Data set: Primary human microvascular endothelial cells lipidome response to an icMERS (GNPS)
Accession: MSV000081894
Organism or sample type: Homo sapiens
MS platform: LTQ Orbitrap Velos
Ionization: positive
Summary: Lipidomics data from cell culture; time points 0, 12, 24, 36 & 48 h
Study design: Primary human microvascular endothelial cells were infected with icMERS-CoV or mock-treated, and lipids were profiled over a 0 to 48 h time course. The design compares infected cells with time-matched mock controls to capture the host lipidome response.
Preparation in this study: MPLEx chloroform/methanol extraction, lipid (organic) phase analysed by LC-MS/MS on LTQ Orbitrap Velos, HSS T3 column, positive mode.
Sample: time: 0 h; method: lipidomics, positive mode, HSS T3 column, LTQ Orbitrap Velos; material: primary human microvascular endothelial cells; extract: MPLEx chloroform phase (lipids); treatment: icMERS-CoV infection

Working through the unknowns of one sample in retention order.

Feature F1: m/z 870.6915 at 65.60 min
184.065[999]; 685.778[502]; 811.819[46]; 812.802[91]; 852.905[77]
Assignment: Best ion formula, uncertain: C50H97NO8P+. A better scan would help confirm this.

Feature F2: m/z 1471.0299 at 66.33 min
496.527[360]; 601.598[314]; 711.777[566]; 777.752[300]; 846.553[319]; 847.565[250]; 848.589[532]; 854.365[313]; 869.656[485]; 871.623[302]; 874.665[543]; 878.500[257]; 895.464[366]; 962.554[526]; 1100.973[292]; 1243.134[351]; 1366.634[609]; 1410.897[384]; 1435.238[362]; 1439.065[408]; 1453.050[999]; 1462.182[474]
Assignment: Best ion formula, uncertain: C81H150NO17P2+. Some main peaks are unassigned, so the spectrum may be mixed.

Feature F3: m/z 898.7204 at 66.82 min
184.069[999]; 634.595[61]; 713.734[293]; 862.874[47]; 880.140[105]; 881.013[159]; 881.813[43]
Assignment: Best ion formula, uncertain: C52H101NO8P+.

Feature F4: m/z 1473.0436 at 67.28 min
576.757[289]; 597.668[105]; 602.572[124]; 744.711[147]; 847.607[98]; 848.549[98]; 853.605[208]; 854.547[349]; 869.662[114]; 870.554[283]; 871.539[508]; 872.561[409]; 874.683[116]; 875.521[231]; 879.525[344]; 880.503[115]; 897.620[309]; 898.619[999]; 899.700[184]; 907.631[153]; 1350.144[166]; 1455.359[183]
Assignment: Best ion formula, uncertain: C81H150NO17P2+. The selected precursor is its M+2 isotope peak.

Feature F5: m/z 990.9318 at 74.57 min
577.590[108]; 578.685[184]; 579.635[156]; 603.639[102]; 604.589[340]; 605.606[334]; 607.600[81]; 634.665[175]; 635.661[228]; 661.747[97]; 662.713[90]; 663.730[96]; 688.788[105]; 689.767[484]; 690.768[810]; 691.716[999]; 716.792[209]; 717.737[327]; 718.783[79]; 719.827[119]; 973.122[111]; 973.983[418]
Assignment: Best ion formula, uncertain: C63H122NO6+. The selected precursor is its M+2 isotope peak.

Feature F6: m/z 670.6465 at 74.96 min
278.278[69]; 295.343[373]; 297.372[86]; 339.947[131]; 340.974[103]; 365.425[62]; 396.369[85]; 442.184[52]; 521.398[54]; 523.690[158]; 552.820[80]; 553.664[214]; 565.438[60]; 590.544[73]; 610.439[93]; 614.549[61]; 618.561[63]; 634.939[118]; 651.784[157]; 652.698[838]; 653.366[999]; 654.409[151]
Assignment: Best ion formula, uncertain: C45H84NO2+.

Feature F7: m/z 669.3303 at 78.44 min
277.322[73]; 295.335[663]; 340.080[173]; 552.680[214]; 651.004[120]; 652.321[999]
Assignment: Candidate ion formulas, none certain: C41H46N2NaO5+, score 0.12.

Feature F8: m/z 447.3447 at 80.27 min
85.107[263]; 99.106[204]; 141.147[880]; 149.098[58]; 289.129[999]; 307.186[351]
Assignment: Best ion formula, uncertain: C28H47O4+. Some main peaks are unassigned, so the spectrum may be mixed.

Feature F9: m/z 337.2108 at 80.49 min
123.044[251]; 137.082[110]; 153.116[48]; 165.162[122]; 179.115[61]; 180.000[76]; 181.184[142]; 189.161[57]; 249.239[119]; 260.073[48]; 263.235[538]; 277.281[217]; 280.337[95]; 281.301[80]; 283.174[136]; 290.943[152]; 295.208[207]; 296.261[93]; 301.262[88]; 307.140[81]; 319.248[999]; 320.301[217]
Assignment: Fragments with one fitting formula: 165.162 C12H21+, 123.044 C7H7O2+.

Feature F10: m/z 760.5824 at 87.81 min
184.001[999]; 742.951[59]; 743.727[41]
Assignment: Best ion formula, uncertain: C42H83NO8P+. A better scan would help confirm this.

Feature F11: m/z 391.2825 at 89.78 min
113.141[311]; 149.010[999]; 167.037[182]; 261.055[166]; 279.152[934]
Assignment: Best ion formula, uncertain: C24H39O4+. Some main peaks are unassigned, so the spectrum may be mixed.
